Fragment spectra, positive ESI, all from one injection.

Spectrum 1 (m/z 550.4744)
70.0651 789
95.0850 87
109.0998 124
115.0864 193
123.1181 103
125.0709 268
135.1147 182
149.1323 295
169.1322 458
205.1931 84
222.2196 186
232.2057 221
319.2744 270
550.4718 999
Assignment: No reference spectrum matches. No formula scored well. By mass alone: 149.1323 C11H17+, 123.1181 C9H15+, 115.0864 C5H11N2O+, 70.0651 C4H8N+. Possible markers: 70.0651 (proline immonium). It comes off at 4.8 min.

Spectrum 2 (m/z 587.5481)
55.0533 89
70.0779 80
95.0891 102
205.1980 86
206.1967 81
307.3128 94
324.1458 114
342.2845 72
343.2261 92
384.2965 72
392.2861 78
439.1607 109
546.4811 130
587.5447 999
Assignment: Ion formula C36H72N2NaO2+; adduct and structure open. Another ion of the same compound would help confirm this. It comes off at 4.8 min.

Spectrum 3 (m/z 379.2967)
56.0504 771 [C3H6N+]
57.0687 160 [C4H9+]
69.0669 95
72.0794 222 [C4H10N+]
73.0663 146
82.0733 89
93.0704 176 [C7H9+]
95.0852 188 [C7H11+]
102.0530 78
107.0888 127
130.0863 999 [C6H12NO2+]
131.0876 78
149.1301 165
150.1322 226
Assignment: Tentative composition C22H39N2O3+. It comes off at 4.9 min.

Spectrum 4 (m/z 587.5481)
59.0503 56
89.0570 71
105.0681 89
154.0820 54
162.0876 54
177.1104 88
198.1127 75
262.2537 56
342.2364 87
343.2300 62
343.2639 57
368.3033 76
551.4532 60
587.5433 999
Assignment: Ion formula C36H72N2NaO2+; adduct and structure open. Another ion of the same compound would help confirm this. It comes off at 4.9 min.

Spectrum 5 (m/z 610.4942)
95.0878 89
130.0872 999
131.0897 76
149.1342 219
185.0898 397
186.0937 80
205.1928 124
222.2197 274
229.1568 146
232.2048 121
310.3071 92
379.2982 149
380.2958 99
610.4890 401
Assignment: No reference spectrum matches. No formula scored well. By mass alone: 130.0872 C6H12NO2+. It comes off at 4.9 min.

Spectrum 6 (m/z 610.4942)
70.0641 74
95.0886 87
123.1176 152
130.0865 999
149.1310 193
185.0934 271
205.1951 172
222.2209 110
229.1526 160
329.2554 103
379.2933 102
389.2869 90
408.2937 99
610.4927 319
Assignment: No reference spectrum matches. No formula scored well. By mass alone: 123.1176 C9H15+, 70.0641 C4H8N+. It comes off at 4.9 min.

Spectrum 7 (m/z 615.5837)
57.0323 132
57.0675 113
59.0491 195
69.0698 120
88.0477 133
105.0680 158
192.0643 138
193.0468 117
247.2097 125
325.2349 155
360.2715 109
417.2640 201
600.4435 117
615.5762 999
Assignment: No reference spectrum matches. No formula scored well. By mass alone: 69.0698 C5H9+, 59.0491 C3H7O+, 57.0323 C3H5O+. It comes off at 5.0 min.

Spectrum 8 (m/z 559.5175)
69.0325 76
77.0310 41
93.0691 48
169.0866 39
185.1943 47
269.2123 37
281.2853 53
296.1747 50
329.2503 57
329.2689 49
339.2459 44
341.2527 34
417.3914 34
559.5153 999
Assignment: Ion formula C34H68N2NaO2+; adduct and structure open. Another ion of the same compound would help confirm this. It comes off at 5.1 min.

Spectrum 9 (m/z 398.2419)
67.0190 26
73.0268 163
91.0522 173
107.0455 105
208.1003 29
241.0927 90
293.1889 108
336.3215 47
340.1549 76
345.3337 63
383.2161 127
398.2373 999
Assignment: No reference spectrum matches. No formula scored well. By mass alone: 73.0268 C3H5O2+, 67.0190 C4H3O+. It comes off at 5.1 min.

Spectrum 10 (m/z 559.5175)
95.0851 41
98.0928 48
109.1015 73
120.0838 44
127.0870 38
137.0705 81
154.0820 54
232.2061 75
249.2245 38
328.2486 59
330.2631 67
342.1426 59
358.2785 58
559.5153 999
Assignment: Ion formula C34H68N2NaO2+; adduct and structure open. Another ion of the same compound would help confirm this. It comes off at 5.1 min.

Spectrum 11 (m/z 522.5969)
57.0697 193 [C4H9+]
71.0852 264 [C5H11+]
79.0513 76
81.0677 32
123.1187 46
149.1344 51
262.2473 76
268.2894 54
270.3127 306 [C18H40N+]
280.1952 61
289.2592 41
298.3453 113 [C20H44N+]
299.3543 49
522.5928 999 [C36H76N+ (precursor)]
Assignment: Tentative composition C36H76N+. It comes off at 5.1 min.

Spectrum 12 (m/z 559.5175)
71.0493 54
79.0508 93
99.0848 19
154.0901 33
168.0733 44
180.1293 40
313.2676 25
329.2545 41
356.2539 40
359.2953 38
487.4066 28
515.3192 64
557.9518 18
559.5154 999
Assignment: Ion formula C34H68N2NaO2+; adduct and structure open. Another ion of the same compound would help confirm this. It comes off at 5.1 min.

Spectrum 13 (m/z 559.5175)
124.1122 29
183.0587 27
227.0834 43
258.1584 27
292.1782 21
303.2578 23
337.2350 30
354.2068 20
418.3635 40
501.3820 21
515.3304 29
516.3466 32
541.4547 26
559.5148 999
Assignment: Ion formula C34H68N2NaO2+; adduct and structure open. Another ion of the same compound would help confirm this. It comes off at 5.1 min.

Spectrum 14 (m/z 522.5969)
56.0496 53
57.0697 180 [C4H9+]
58.0664 84 [C3H8N+]
71.0869 108 [C5H11+]
72.0792 50 [C4H10N+]
85.1010 118 [C6H13+]
88.1135 53 [C5H14N+]
109.0971 49
267.0966 57
270.3160 129 [C18H40N+]
298.3456 182 [C20H44N+]
479.3863 47
511.7587 55
522.5963 999 [C36H76N+ (precursor)]
Assignment: Tentative composition C36H76N+. It comes off at 5.1 min.

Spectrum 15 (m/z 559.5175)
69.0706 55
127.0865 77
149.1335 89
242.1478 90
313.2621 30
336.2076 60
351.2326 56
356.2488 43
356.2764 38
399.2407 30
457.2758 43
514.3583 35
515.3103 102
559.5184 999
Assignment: Tentative composition C36H67N2O2+. Another ion of the same compound would help confirm this. It comes off at 5.1 min.

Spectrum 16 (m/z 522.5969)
57.0704 226 [C4H9+]
58.0660 89 [C3H8N+]
71.0845 125 [C5H11+]
85.1000 68 [C6H13+]
87.0449 45
95.0851 34
100.0749 30
212.1455 38
270.3144 198 [C18H40N+]
271.3121 67
298.3429 260
299.3478 36
319.2882 44
522.5952 999 [C36H76N+ (precursor)]
Assignment: Ion formula C36H76N+; adduct and structure open. Class: Organonitrogen compounds. A better scan would help confirm this. It comes off at 5.1 min.

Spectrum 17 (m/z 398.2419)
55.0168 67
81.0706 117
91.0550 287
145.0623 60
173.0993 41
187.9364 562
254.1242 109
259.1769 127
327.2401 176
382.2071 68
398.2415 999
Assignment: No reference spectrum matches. No formula scored well. By mass alone: 91.0550 C7H7+, 81.0706 C6H9+, 55.0168 C3H3O+. Possible markers: 91.0550 (benzyl or tropylium). It comes off at 5.2 min.

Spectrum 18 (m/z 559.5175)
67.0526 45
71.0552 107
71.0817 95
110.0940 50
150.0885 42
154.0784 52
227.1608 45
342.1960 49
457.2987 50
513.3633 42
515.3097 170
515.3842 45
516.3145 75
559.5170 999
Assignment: Tentative composition C36H67N2O2+. Another ion of the same compound would help confirm this. It comes off at 5.2 min.

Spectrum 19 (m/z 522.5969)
57.0701 255 [C4H9+]
71.0868 62 [C5H11+]
85.1022 20 [C6H13+]
116.0281 18
195.0936 28
220.2015 36
260.1489 28
270.3141 42 [C18H40N+]
271.3240 25
296.3370 63
298.3463 90 [C20H44N+]
363.1467 23
406.4778 42
522.5971 999 [C36H76N+ (precursor)]
Assignment: Ion C36H76N+, likely [M+H]+ of C36H75N; structure open. Class: Organonitrogen compounds. It comes off at 5.2 min.
Structure candidates, most likely first: N,N-Didodecyl-1-dodecanamine, CCCCCCCCCCCCN(CCCCCCCCCCCC)CCCCCCCCCCCC as [M+H]+ 0.39 | hexadecyl-dimethyl-octadecylazanium, CCCCCCCCCCCCCCCCCC[N+](C)(C)CCCCCCCCCCCCCCCC as [M]+ 0.06 | none of these 0.55

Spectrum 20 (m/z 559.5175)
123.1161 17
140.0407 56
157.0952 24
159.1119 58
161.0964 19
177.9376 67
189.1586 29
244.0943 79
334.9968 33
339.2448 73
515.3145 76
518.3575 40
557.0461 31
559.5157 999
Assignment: Tentative composition C36H67N2O2+. Another ion of the same compound would help confirm this. It comes off at 5.2 min.

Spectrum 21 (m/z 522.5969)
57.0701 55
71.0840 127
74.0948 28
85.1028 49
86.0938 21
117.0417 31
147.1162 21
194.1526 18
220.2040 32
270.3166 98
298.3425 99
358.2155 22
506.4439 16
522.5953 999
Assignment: Tentative composition C36H76N+. It comes off at 5.2 min.

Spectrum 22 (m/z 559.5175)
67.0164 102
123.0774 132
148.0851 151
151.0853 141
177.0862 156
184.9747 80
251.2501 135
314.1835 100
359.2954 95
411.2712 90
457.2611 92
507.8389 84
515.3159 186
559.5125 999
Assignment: Ion formula C34H68N2NaO2+; adduct and structure open. Another ion of the same compound would help confirm this. It comes off at 5.2 min.

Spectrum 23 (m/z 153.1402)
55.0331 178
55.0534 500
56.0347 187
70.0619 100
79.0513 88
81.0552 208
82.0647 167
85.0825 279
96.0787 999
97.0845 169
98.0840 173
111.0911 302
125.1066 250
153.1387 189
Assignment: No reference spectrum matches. No formula scored well. It comes off at 5.3 min.

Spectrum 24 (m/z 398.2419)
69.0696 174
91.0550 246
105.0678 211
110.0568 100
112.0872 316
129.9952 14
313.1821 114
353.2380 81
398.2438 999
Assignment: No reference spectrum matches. No formula scored well. By mass alone: 91.0550 C7H7+, 69.0696 C5H9+. Possible markers: 91.0550 (benzyl or tropylium). It comes off at 5.3 min.

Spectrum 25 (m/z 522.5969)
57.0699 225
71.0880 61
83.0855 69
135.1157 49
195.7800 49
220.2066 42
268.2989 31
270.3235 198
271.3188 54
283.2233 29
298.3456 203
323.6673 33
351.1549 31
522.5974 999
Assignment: Tentative composition C36H76N+. It comes off at 5.3 min.

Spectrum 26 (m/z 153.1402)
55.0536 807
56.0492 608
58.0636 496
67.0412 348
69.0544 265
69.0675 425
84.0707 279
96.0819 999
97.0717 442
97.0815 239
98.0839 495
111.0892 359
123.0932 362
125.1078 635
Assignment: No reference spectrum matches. No formula scored well. By mass alone: 125.1078 C7H13N2+, 96.0819 C6H10N+, 56.0492 C3H6N+. It comes off at 5.3 min.

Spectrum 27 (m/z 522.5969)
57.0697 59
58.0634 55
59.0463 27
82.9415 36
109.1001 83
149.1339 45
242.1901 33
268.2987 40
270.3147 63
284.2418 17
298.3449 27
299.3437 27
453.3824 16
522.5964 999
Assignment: Tentative composition C36H76N+. It comes off at 5.4 min.

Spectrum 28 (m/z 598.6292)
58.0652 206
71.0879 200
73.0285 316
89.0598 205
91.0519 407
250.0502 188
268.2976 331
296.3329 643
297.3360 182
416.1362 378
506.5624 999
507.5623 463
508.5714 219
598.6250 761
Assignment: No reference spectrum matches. No formula scored well. By mass alone: 89.0598 C4H9O2+, 73.0285 C3H5O2+, 58.0652 C3H8N+. Possible markers: 89.0598 (polyethylene glycol unit). It comes off at 5.4 min.

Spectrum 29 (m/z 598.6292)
58.0658 725 [C3H8N+]
73.0296 320
91.0534 999 [C7H7+]
99.1155 98 [C7H15+]
143.0844 178
171.1216 131
177.1166 86
238.1463 126
268.3003 757 [C18H38N+]
296.3302 800 [C20H42N+]
450.3658 111
506.5670 757 [C35H72N+ (loss of C7H8)]
507.5701 256
598.6274 524 [C42H80N+ (precursor)]
Assignment: Ion C42H80N+, likely [M]+ of C42H80N; structure open. Class: Benzene and substituted derivatives. It comes off at 5.4 min.
Structure candidates for C42H80N [M]+, most likely first: benzyl-di(heptadecyl)-methylazanium, CCCCCCCCCCCCCCCCC[N+](C)(CCCCCCCCCCCCCCCCC)Cc1ccccc1 0.24 | CCCCCCCCCCCCCCCCCC[N+](C)(CCCCCCCCCCCCCCCC)Cc1ccccc1 (in silico) 0.09 | none of these 0.67

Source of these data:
Species named by the depositors: Marine sponges, algae and tunicates
Study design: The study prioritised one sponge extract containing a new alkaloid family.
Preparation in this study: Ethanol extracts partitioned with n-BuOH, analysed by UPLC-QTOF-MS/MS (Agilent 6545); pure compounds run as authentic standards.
This injection: extract: n-BuOH partition of EtOH extract; material: marine sponge n-BuOH extract; method: UPLC-QTOF MS/MS, Agilent 6545
Dataset: Marine Specimens Lab
Repository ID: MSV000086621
